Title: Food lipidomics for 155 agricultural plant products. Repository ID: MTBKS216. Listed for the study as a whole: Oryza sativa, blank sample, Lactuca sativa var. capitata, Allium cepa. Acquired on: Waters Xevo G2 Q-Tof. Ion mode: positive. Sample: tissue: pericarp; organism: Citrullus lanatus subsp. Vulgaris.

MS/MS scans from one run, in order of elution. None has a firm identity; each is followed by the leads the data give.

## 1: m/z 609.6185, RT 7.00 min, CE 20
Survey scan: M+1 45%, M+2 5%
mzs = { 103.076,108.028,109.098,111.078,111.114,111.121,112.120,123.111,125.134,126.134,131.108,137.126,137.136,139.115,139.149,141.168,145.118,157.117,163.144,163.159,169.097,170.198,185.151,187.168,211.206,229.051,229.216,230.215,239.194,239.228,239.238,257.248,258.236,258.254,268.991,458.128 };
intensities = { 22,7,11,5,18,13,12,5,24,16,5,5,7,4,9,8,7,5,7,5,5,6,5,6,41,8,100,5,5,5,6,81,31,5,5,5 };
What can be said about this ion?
Ranked ion formulas (unconfirmed): C40H81O3+ (55% of fragment height). Top candidate: [M+H]+ of C40H80O3. If C40H81O3+: fragment formulas: 257.248 C16H33O2+, 239.238 C16H31O+, 229.216 C14H29O2+, 211.206 C14H27O+, 187.168 C11H23O2+, 139.149 C10H19+, 131.108 C7H15O2+, 125.134 C9H17+, 103.076 C5H11O2+.

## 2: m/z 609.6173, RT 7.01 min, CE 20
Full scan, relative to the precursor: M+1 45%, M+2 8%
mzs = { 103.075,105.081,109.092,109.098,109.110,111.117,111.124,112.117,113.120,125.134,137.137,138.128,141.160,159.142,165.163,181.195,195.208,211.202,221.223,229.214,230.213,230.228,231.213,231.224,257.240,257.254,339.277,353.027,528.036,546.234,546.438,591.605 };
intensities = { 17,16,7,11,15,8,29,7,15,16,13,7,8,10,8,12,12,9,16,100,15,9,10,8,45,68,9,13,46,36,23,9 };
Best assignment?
Low-mass fragments fit 125.134 C9H17+, 111.117 C8H15+.

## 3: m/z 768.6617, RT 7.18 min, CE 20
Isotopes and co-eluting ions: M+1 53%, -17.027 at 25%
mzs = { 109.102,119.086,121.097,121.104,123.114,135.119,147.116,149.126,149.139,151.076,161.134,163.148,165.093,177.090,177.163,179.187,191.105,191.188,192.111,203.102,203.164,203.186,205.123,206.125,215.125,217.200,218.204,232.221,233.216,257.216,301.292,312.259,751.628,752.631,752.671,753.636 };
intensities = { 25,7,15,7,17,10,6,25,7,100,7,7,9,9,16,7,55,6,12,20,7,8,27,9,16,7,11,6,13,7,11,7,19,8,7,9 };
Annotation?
Ion C53H86NO2+, likely [M+NH4]+ of C53H82O2; structure open. Likely class: Prenol lipids. This scan alone may not settle the call. (p = 0.86).
Peaks: 109.102 C8H13+ | 119.086 C9H11+ | 147.116 C11H15+ | 151.076 C9H11O2+ | 161.134 C12H17+ | 163.148 C12H19+ | 177.090 C11H13O2+ | 177.163 C13H21+ | 191.105 C12H15O2+ | 205.123 C13H17O2+ | 301.292 C22H37+
Candidates for C53H82O2 [M+NH4]+, with the chance of each: 0.23 plastochromanol 8, CC(C)=CCCC(C)=CCCC(C)=CCCC(C)=CCCC(C)=CCCC(C)=CCCC(C)=CCCC(C)=CCCC1(C)CCc2cc(O)c(C)c(C)c2O1 | 0.10 plastoquinol-9, CC(C)=CCCC(C)=CCCC(C)=CCCC(C)=CCCC(C)=CCCC(C)=CCCC(C)=CCCC(C)=CCCC(C)=CCc1cc(O)c(C)c(C)c1O | 0.67 none of these

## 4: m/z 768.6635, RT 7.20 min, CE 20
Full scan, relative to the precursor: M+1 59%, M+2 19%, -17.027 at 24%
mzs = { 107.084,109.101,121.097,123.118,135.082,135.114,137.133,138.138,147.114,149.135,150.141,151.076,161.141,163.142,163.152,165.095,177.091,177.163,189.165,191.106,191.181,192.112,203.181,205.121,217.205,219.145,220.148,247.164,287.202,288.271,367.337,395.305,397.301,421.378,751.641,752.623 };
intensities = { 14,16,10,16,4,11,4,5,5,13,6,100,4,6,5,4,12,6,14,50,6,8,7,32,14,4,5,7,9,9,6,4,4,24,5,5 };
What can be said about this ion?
Ion formula probably C53H86NO2+. (p = 0.63).
Peaks: 107.084 C8H11+ | 109.101 C8H13+ | 123.118 C9H15+ | 135.082 C9H11O+ | 137.133 C10H17+ | 151.076 C9H11O2+ | 177.091 C11H13O2+ | 177.163 C13H21+ | 189.165 C14H21+ | 191.106 C12H15O2+ | 191.181 C14H23+ | 203.181 C15H23+ | 205.121 C13H17O2+ | 287.202 C19H27O2+ | 288.271 C20H34N+ | 367.337 C27H43+ | 751.641 C53H83O2+ (NH3 lost)

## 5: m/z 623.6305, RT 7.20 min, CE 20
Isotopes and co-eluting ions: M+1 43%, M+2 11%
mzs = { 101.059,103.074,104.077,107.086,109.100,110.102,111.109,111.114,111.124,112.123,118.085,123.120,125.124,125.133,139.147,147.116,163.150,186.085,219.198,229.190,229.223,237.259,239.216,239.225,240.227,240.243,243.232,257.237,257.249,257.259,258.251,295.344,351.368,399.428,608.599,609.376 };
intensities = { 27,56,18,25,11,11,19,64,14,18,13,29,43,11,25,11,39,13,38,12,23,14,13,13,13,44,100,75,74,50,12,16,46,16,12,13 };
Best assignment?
Low-mass fragments fit 163.150 C12H19+, 139.147 C10H19+, 125.133 C9H17+, 118.085 C5H12NO2+.

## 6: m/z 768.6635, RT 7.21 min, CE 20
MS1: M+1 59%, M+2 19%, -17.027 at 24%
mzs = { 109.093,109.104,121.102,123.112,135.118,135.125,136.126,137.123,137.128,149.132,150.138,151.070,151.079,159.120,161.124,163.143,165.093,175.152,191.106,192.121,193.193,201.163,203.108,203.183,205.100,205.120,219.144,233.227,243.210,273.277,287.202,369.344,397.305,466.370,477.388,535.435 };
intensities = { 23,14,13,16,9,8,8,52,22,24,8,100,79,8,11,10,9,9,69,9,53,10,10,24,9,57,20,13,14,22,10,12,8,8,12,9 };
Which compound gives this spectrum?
Ion formula probably C53H86NO2+. Much of the strong signal is not assigned to this ion.

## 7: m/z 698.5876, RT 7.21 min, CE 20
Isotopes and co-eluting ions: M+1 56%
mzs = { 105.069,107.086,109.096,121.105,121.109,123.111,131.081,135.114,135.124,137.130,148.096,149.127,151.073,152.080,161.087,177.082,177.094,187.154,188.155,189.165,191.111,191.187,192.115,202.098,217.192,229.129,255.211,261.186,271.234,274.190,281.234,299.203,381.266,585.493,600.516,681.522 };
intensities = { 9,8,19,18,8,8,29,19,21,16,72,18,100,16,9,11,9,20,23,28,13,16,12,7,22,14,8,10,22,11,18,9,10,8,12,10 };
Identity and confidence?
Low-mass fragments fit 149.127 C6H17N2O2+, 148.096 C6H14NO3+.

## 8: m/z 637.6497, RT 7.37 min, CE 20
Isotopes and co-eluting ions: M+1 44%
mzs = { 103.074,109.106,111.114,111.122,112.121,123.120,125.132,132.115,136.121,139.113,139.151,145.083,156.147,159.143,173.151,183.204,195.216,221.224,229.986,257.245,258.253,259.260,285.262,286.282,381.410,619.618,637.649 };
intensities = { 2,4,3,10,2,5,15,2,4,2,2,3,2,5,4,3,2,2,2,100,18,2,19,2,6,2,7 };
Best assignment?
Ranked ion formulas (unconfirmed): C42H85O3+ (45% of fragment height). Top candidate: [M+H]+ of C42H84O3. If C42H85O3+: main product ions: 381.410 C26H53O+, 257.245 C16H33O2+, 125.132 C9H17+.

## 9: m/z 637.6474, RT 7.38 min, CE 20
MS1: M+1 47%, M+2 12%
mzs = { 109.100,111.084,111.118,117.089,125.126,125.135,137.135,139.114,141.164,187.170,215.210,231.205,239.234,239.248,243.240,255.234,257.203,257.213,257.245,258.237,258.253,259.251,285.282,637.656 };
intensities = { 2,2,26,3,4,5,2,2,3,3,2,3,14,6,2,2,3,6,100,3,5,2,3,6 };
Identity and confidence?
Ranked ion formulas (unconfirmed): C42H85O3+ (63% of fragment height). Top candidate: [M+H]+ of C42H84O3. If C42H85O3+: assigned ions: 257.245 C16H33O2+, 257.213 C15H29O3+, 111.118 C8H15+.

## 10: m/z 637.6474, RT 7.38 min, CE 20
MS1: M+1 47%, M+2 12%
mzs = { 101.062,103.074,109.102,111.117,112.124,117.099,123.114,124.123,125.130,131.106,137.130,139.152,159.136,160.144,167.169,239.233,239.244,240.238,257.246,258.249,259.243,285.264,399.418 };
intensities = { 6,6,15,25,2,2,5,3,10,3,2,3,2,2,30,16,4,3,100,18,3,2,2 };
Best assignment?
Ranked ion formulas (unconfirmed): C42H85O3+ (49% of fragment height). Top candidate: [M+H]+ of C42H84O3. If C42H85O3+: assigned ions: 257.246 C16H33O2+, 111.117 C8H15+, 109.102 C8H13+, 103.074 C5H11O2+.

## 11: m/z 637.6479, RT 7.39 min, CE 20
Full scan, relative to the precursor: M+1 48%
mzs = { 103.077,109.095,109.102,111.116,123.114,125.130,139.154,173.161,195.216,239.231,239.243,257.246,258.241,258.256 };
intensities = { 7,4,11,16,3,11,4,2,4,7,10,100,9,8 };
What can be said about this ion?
Ranked ion formulas (unconfirmed): C42H85O3+ (49% of fragment height). Top candidate: [M+H]+ of C42H84O3. If C42H85O3+: fragments: 257.246 C16H33O2+, 111.116 C8H15+, 109.102 C8H13+, 103.077 C5H11O2+.

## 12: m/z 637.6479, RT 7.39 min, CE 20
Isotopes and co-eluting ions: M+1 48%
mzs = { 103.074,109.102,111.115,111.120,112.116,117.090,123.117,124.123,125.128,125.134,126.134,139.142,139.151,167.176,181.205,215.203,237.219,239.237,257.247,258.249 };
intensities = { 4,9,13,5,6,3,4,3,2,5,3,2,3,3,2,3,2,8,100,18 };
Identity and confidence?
Ranked ion formulas (unconfirmed): C42H85O3+ (50% of fragment height). Top candidate: [M+H]+ of C42H84O3. If C42H85O3+: fragments: 257.247 C16H33O2+, 239.237 C16H31O+, 125.134 C9H17+, 109.102 C8H13+, 103.074 C5H11O2+.

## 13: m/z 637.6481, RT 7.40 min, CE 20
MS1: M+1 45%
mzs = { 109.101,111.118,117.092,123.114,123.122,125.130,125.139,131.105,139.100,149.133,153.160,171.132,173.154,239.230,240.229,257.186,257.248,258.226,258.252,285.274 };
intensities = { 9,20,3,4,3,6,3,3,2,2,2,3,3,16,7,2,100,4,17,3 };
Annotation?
Ranked ion formulas (unconfirmed): C42H85O3+ (45% of fragment height). Top candidate: [M+H]+ of C42H84O3. If C42H85O3+: peaks explained: 257.248 C16H33O2+, 111.118 C8H15+, 109.101 C8H13+.

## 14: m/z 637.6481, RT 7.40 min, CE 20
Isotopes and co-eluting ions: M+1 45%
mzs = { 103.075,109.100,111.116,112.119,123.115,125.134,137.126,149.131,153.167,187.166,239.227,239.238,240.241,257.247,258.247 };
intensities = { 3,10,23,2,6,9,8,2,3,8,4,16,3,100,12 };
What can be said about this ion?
Ranked ion formulas (unconfirmed): C42H85O3+ (55% of fragment height). Top candidate: [M+H]+ of C42H84O3. If C42H85O3+: assigned ions: 257.247 C16H33O2+, 239.238 C16H31O+, 125.134 C9H17+, 111.116 C8H15+, 109.100 C8H13+.

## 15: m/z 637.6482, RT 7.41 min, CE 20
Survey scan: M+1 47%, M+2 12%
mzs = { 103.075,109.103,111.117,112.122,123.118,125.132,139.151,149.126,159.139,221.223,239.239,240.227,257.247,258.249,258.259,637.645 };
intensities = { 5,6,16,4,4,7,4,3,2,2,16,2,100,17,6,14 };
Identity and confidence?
Ranked ion formulas (unconfirmed): C42H85O3+ (59% of fragment height). Top candidate: [M+H]+ of C42H84O3. If C42H85O3+: assigned ions: 257.247 C16H33O2+, 239.239 C16H31O+, 125.132 C9H17+, 123.118 C9H15+, 111.117 C8H15+, 109.103 C8H13+, 103.075 C5H11O2+.
